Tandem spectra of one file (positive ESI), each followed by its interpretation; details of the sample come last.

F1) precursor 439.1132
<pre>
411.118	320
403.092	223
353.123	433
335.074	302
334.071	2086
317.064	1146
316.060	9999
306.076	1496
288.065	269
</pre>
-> No confident formula. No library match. It comes off at 238 s.

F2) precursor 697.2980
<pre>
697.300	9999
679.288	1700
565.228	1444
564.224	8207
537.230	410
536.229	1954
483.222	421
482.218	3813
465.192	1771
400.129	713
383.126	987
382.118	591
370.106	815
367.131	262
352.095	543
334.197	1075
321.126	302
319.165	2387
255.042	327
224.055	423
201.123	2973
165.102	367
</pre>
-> Mass differences fit H2O to 679.288. Tentative formulas, best first: C36H45N2O12+ 0.14. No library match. It comes off at 238 s.

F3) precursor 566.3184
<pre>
483.245	1257 C22H35N4O8+
284.132	374
283.129	5712 C13H19N2O5+
201.123	961
184.097	299
183.113	804 C9H15N2O2+
167.090	407
166.086	9999 C9H12NO2+
165.102	871 C9H13N2O+
154.086	307
138.091	283
</pre>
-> Ion C27H44N5O8+, likely [M+NH4]+ of C27H40N4O8; structure open. This scan alone may not settle the call. It comes off at 240 s.

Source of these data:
Organism: Streptomyces sp.
Instrument: Q Exactive
Study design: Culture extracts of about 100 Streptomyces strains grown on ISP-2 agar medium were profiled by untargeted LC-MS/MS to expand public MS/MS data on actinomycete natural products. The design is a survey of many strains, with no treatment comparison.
Medium: ISP-2 agar
Material: culture extract
Time: 14 days
Method: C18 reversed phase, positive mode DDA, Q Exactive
Extract: methanol
Dataset: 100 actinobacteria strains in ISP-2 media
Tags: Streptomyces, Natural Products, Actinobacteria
